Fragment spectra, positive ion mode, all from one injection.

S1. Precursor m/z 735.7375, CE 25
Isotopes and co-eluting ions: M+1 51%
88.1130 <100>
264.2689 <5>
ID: Fragments with one fitting formula: 88.1130 C5H14N+. Ranked ion formulas (unconfirmed): C47H95N2O3+ 0.38. Retention 828 s.

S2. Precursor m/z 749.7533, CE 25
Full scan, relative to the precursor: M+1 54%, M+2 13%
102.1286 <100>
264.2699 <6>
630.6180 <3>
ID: Ranked ion formulas (unconfirmed): C48H97N2O3+ 0.54. If right, neutral C48H96N2O3, [M+H]+. Assuming C48H97N2O3+: main product ions: 264.2699 C18H34N+, 102.1286 C6H16N+. Retention 828 s.

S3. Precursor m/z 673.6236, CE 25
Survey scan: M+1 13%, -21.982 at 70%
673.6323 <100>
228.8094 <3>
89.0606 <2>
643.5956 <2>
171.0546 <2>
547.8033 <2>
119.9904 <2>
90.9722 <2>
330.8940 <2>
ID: Reads as inorganic or metal-containing ion. Retention 828 s.

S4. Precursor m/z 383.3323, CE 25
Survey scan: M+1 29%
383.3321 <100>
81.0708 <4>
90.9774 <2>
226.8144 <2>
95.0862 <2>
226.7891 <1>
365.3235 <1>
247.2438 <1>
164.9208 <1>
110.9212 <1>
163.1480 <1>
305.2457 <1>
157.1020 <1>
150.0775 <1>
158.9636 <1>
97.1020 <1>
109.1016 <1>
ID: Ion formula C27H43O+; adduct and structure open. Retention 829 s.

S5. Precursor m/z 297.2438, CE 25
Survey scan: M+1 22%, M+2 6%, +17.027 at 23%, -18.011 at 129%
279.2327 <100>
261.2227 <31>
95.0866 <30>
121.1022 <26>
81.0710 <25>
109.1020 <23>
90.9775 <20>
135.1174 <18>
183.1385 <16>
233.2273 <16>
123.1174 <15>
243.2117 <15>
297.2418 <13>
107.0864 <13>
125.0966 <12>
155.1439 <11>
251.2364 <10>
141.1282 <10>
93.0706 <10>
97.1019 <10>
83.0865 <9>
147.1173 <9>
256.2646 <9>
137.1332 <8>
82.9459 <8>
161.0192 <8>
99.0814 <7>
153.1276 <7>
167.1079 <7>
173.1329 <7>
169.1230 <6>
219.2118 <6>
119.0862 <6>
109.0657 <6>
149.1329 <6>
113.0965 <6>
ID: Ion formula C18H33O3+; adduct and structure open. Retention 829 s.
Peak formulas, by exact mass: 81.0710 C6H9+; 83.0865 C6H11+; 93.0706 C7H9+; 95.0866 C7H11+; 97.1019 C7H13+; 99.0814 C6H11O+; 107.0864 C8H11+; 109.0657 C7H9O+; 109.1020 C8H13+; 113.0965 C7H13O+; 119.0862 C9H11+; 121.1022 C9H13+; 123.1174 C9H15+; 125.0966 C8H13O+; 135.1174 C10H15+; 137.1332 C10H17+; 141.1282 C9H17O+; 147.1173 C11H15+; 149.1329 C11H17+; 155.1439 C10H19O+; 167.1079 C10H15O2+; 169.1230 C10H17O2+; 183.1385 C11H19O2+; 219.2118 C16H27+; 261.2227 C18H29O+; 297.2418 C18H33O3+ precursor

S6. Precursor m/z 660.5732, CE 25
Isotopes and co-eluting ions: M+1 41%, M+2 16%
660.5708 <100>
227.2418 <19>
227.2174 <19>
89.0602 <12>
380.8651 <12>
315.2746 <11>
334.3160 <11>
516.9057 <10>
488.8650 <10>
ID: Tentative composition C40H79KNO3+. This ion alone may not settle the call. Retention 830 s.

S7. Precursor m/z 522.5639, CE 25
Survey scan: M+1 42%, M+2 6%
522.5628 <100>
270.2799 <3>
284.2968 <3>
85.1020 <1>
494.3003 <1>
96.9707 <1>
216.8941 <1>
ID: Tentative composition C35H72NO+. A better scan would help confirm this. Retention 830 s.

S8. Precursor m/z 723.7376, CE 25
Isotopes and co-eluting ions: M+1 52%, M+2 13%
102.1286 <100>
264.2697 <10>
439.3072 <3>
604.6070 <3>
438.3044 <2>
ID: Fragments with one fitting formula: 102.1286 C6H16N+. Ranked ion formulas (unconfirmed): C46H95N2O3+ 0.43. Retention 830 s.

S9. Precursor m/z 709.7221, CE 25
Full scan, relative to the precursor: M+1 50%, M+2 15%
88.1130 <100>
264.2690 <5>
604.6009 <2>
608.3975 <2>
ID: Fragments with one fitting formula: 88.1130 C5H14N+. Ranked ion formulas (unconfirmed): C45H93N2O3+ 0.53. If right, neutral C45H92N2O3, [M+H]+. Retention 831 s.

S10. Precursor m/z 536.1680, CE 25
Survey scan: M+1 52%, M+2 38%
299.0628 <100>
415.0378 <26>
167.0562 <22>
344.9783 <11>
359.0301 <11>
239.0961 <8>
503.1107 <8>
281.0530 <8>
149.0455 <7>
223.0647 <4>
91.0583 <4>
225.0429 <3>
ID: Reads as siloxane background ion. Retention 831 s.

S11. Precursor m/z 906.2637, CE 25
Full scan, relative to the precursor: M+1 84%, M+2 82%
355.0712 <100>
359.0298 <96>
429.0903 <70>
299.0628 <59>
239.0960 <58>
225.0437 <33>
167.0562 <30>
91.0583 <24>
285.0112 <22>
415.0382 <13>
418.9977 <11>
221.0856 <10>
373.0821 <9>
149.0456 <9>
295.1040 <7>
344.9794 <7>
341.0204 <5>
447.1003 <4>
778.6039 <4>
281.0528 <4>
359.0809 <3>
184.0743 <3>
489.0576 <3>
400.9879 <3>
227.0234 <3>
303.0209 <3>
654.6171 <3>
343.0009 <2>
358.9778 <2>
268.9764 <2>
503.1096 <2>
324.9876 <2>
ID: Reads as siloxane background ion. Retention 832 s.

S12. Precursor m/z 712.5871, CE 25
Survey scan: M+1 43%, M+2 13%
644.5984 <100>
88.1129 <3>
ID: Ranked ion formulas (unconfirmed): C40H78N3O7+ 0.12. Retention 832 s.

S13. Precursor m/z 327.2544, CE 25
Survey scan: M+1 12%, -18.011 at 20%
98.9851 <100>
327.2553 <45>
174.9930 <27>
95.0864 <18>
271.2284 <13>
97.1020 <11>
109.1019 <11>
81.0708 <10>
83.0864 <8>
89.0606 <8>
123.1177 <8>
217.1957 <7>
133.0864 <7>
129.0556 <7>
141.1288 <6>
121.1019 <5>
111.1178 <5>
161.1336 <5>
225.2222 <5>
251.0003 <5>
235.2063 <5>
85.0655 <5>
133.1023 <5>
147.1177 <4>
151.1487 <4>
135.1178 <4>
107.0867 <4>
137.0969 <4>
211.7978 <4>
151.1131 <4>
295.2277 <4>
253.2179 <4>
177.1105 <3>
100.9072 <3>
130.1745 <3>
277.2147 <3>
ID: Ion formula C19H35O4+; adduct and structure open. A better scan would help confirm this. Retention 832 s.

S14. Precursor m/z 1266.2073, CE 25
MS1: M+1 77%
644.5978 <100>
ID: Ion formula C80H158N2NaO6+; adduct and structure open. This ion alone may not settle the call. Much of the strong signal is not assigned to this ion. Retention 833 s.

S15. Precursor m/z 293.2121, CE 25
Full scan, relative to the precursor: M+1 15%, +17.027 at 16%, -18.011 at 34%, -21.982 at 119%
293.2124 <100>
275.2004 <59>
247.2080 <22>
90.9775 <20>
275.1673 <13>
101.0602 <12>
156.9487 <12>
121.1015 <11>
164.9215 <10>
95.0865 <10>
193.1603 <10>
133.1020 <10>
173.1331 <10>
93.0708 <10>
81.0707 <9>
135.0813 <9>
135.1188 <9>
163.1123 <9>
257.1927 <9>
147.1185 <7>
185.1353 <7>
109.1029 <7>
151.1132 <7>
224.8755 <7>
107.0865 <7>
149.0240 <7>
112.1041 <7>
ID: Ion formula C18H29O3+; adduct and structure open. Retention 834 s.
Peak formulas, by exact mass: 81.0707 C6H9+; 93.0708 C7H9+; 95.0865 C7H11+; 101.0602 C5H9O2+; 107.0865 C8H11+; 109.1029 C8H13+; 121.1015 C9H13+; 133.1020 C10H13+; 135.0813 C9H11O+; 135.1188 C10H15+; 147.1185 C11H15+; 151.1132 C10H15O+; 163.1123 C11H15O+; 173.1331 C13H17+; 193.1603 C13H21O+; 247.2080 C17H27O+; 257.1927 C18H25O+; 293.2124 C18H29O3+ precursor

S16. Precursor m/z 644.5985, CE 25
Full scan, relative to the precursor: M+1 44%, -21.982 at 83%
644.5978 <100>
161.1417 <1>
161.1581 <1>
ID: Tentatively the lipid Cer 40:1;O2 (C40H79NO3, [M+Na]+). This ion alone may not settle the call. Retention 834 s.

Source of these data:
Organism or sample type: Mus musculus
Mass spectrometer: Thermo Q Exactive Plus Orbitrap
Genotype: wild type
Material: liver
Time: 16 weeks
Treatment: high-fat diet
Method: positive mode, reversed phase C18
Run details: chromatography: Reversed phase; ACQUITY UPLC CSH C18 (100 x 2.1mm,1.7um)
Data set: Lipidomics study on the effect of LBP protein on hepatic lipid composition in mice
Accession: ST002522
